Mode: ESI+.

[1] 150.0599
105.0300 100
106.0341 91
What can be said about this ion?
Tentative composition C7H10NaO2+. What was isolated is the M+1 isotope of that ion. Retention time: 0.1 min.

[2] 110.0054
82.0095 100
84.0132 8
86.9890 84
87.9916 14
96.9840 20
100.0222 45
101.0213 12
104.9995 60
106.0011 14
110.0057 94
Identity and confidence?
Tentative composition C5H4NS+. This ion alone may not settle the call. Some main peaks are unassigned, so the spectrum may be mixed. Retention time: 0.2 min.

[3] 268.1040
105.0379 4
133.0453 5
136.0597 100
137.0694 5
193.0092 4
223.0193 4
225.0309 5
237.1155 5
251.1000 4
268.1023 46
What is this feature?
[M+H]+ of C10H13N5O4; a weak lead is Adenosine, Nc1ncnc2c1ncn2C1OC(CO)C(O)C1O or something close to it. A better scan would help confirm this. Retention time: 0.4 min.
Chance of each structure for C10H13N5O4 [M+H]+: Adenosine, Nc1ncnc2c1ncn2C1OC(CO)C(O)C1O (0.30); not listed (0.70)
Fragment ions: 137.0694 C7H9N2O+ (C3H5N3O3 lost); 268.1023 C10H14N5O4+ (precursor)

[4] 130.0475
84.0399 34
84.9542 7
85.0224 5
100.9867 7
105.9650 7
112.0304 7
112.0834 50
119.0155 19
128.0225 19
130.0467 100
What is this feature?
Tentative composition C3H9NNaO3+. A better scan would help confirm this. Retention time: 0.3 min.

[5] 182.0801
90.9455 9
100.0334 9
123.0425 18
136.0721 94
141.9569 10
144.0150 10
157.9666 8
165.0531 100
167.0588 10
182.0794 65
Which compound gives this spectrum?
The ion is C9H12NO3+. Likely class: Carboxylic acids and derivatives. A better scan would help confirm this. Retention time: 0.4 min.
Fragment ions: 123.0425 C7H7O2+ (C2H5NO lost); 165.0531 C9H9O3+ (NH3 lost); 182.0794 C9H12NO3+ (precursor)

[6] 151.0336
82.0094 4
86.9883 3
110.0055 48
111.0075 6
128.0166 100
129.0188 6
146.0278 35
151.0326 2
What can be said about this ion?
Probably not a sample metabolite as such: magnesium adduct ion, MgC5H7N2O2+. Retention time: 0.2 min.

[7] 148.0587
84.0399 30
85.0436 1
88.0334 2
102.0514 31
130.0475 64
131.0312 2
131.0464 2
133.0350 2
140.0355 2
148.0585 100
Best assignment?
Tentative composition C5H10NO4+. A better scan would help confirm this. Retention time: 0.3 min.

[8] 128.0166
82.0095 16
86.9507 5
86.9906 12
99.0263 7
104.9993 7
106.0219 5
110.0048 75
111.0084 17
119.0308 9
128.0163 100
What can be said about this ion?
C5H6NOS+; most likely C5H5NOS as [M+H]+. No structure assigned. A better scan would help confirm this. Retention time: 0.2 min.
Chance of each structure for C5H5NOS [M+H]+: Pyrithione, On1ccccc1=S (0.29); 5-sulfanyl-1H-pyridin-2-one, O=c1ccc(S)c[nH]1 (0.05); not listed (0.66)
Fragment ions: 86.9906 C3H3OS+ (C2H3N lost); 110.0048 C5H4NS+ (H2O lost); 128.0163 C5H6NOS+ (precursor)

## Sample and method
Organism: Homo sapiens
Instrument: maXis
Clinical group: healthy
Material: feces
Study: DrugMetabolism
Keywords: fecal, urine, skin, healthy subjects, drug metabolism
